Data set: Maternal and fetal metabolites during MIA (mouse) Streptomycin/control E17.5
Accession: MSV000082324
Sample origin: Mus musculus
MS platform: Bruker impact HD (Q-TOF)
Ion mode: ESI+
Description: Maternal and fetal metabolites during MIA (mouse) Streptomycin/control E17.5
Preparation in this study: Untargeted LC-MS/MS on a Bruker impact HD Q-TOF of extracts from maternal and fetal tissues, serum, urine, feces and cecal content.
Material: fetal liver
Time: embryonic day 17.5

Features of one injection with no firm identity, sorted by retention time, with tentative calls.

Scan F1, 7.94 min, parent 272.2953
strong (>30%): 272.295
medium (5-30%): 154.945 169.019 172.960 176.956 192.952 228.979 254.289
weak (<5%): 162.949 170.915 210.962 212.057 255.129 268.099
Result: Ion formula probably C17H38NO+. A better scan would help confirm this.

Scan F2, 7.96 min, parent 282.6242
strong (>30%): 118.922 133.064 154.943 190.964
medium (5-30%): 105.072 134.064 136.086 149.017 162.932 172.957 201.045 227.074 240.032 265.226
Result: Reads as inorganic or metal-containing ion. A better scan would help confirm this. (p = 0.78)

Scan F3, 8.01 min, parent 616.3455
strong (>30%): 188.093 [C8H14NO4+] 313.274 [C19H37O3+] 532.303 [C26H47NO8P+ (loss of CH8O4)] 616.346 [C27H55NO12P+ (precursor)]
medium (5-30%): 122.059 [C7H8NO+] 152.070 [C8H10NO2+] 206.103 [C8H16NO5+] 220.038 314.277 514.290 533.311 580.326 [C27H51NO10P+ (loss of 2 H2O)] 598.335 [C27H53NO11P+ (loss of H2O)] 599.327
Result: Likely formula C27H54NO12P ([M+H]+, ion C27H55NO12P+). Likely class: Glycerophospholipids. (p = 0.84).
Structure candidates for C27H54NO12P [M+H]+, most likely first: CCCCCCCCCCCCCCCC(=O)OCC(O)COP(=O)(O)OCCNCC1(O)OCC(O)C(O)C1O: 32%; CCCCCCCCCCCCCCCC(=O)OC(CO)COP(=O)(O)OCCNCC1(O)OCC(O)C(O)C1O: 12%; none of these: 56%

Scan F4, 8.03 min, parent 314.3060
strong (>30%): 296.296 [C19H38NO+ (loss of H2O)] 314.306 [C19H40NO2+ (precursor)]
medium (5-30%): 297.298
weak (<5%): 111.988 119.003 131.006 149.059 163.019 184.070 207.197 238.109 265.842 292.148 298.313
Result: Likely formula C19H39NO2 ([M+H]+, ion C19H40NO2+). A better scan would help confirm this. (p = 0.72)

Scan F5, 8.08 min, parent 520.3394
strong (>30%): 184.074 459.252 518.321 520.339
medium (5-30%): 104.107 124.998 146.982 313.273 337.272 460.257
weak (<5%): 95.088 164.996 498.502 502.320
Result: Composition C26H51NO7P+; not identified further.

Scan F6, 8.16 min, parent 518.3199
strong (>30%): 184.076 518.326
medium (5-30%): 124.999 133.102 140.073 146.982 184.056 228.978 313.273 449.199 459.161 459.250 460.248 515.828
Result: Composition C24H50NNaO7P+; not identified further. A better scan would help confirm this.

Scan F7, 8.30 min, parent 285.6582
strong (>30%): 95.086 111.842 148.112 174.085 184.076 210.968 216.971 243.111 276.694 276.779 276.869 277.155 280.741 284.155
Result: Unknown.

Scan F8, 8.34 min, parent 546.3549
strong (>30%): 184.075 [C12H10NO+] 544.344 546.358 [C28H53NO7P+ (precursor)]
medium (5-30%): 86.097 [C5H12N+] 104.106 [C5H14NO+] 146.980 339.290 [C21H39O3+] 485.257
weak (<5%): 86.059 [C4H8NO+] 125.004 184.044 316.716 486.271 528.345 [C28H51NO6P+ (loss of H2O)]
Result: Likely formula C28H52NO7P ([M+H]+, ion C28H53NO7P+). Likely class: Glycerophospholipids. (p = 0.78)

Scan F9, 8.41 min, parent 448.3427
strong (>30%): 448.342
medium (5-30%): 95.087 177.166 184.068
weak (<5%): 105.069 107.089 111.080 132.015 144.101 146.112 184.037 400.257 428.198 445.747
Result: Ion formula probably C27H46NO4+. A better scan would help confirm this.

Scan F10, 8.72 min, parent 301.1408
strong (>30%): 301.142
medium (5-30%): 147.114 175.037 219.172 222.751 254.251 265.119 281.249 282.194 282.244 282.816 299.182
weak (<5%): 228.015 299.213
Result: Composition C16H22NaO4+; not identified further. Another ion of the same compound would help confirm this.

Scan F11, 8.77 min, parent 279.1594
strong (>30%): 149.023 [C8H5O3+]
medium (5-30%): 99.082 118.918 149.129 150.029 179.140 201.984 219.166 221.041
weak (<5%): 195.132 211.038 220.931
Result: Likely formula C16H22O4 ([M+H]+, ion C16H23O4+). Likely class: Benzene and substituted derivatives. (p = 0.88).
Structure candidates for C16H22O4 [M+H]+, most likely first: Dibutyl phthalate, CCCCOC(=O)c1ccccc1C(=O)OCCCC: 13%; Diisobutyl phthalate, CC(C)COC(=O)c1ccccc1C(=O)OCC(C)C: 6%; Octyl hydrogen phthalate, CCCCCCCCOC(=O)c1ccccc1C(=O)O: 3%; none of these: 78%

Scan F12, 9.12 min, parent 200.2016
strong (>30%): 200.202 [C12H26NO+ (precursor)]
medium (5-30%): 83.087 [C6H11+] 84.080 [C5H10N+] 103.959 130.998 154.159 [C10H20N+ (loss of C2H6O)]
Result: Likely formula C12H25NO ([M+H]+, ion C12H26NO+). (p = 0.88).
Structure candidates for C12H25NO [M+H]+, most likely first: 2-(2-ethoxy-3-methylbutyl)piperidine, CCOC(CC1CCCCN1)C(C)C: 12%; none of these: 88%

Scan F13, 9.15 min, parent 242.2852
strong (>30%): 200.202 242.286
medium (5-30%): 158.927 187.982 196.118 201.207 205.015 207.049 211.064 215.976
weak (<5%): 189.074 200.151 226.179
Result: Ion formula probably C16H36N+. A better scan would help confirm this.

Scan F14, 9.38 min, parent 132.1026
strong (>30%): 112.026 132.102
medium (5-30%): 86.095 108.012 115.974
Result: Ion formula probably C6H14NO2+.

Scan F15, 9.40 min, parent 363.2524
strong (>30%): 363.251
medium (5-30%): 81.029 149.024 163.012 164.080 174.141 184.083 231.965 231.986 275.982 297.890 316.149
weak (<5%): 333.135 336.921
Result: Ion formula probably C22H35O4+. A better scan would help confirm this.

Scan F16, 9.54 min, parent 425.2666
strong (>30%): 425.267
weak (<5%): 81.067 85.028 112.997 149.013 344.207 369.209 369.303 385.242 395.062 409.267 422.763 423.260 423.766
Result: Ion formula probably C20H42O7P+. A better scan would help confirm this.

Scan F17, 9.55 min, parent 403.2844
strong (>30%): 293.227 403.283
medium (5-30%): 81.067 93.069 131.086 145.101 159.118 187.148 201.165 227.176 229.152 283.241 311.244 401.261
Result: Ion formula probably C25H39O4+.

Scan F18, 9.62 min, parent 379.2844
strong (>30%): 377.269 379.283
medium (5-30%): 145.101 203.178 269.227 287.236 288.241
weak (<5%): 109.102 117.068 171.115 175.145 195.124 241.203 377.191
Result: Composition C23H39O4+; not identified further.

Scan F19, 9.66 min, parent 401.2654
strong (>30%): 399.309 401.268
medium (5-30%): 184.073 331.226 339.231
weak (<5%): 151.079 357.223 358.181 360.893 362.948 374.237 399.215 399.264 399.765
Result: Composition C23H38NaO4+; not identified further. Another ion of the same compound would help confirm this.

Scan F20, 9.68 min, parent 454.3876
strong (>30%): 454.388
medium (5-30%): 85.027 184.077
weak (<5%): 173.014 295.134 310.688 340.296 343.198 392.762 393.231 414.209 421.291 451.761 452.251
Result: No confident match or formula.

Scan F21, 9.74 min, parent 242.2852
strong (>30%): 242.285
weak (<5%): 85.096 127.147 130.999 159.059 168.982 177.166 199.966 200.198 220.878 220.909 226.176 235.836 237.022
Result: Ion formula probably C16H36N+. A better scan would help confirm this.

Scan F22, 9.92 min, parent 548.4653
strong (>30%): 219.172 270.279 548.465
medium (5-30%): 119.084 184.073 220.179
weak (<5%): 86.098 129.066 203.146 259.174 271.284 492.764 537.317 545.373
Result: Low-mass fragments fit 86.098 C5H12N+.

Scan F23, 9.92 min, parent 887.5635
strong (>30%): 341.307 [C21H41O3+] 627.536 [C41H71O4+] 628.535
medium (5-30%): 147.116 [C11H15+] 184.074 267.275 283.019 [C8H12O9P+] 625.521 626.525 627.438 [C35H64O7P+] 629.541 642.241 883.497 884.544
Result: Likely formula C47H83O13P ([M+H]+, ion C47H84O13P+). Likely class: Glycerophospholipids. (p = 0.76)

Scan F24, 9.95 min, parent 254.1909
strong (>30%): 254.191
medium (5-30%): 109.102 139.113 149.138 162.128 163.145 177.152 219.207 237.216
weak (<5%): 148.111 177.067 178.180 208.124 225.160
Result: Ion formula probably C18H24N+.

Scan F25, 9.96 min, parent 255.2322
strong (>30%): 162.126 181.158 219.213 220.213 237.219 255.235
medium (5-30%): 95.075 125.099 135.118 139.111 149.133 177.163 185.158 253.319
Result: Composition C16H31O2+; not identified further.

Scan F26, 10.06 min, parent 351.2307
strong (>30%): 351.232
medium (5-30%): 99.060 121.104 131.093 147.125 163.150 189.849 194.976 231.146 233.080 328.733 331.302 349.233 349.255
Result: Ion formula probably C22H32NaO2+. Another ion of the same compound would help confirm this.

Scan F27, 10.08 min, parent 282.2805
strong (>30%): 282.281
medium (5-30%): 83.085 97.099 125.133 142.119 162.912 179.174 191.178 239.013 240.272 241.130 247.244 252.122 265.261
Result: Composition C18H36NO+; not identified further. A better scan would help confirm this.

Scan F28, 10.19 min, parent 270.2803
strong (>30%): 228.231 [C14H30NO+ (loss of C3H6)]
medium (5-30%): 166.983 172.068 210.206 229.239 237.040 270.279 [C17H36NO+ (precursor)]
weak (<5%): 84.082 102.091 109.101 127.111 130.120 135.971 228.178
Result: Likely formula C17H35NO ([M+H]+, ion C17H36NO+). (p = 0.86).
Structure candidates for C17H35NO [M+H]+, most likely first: N-(propan-2-yl)tetradecanamide, CCCCCCCCCCCCCC(=O)NC(C)C: 10%; N,N-dimethylpentadecanamide, CCCCCCCCCCCCCCC(=O)N(C)C: 4%; none of these: 86%

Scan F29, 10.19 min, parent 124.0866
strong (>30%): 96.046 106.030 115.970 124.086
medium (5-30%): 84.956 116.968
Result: Ion formula probably C6H10N3+.
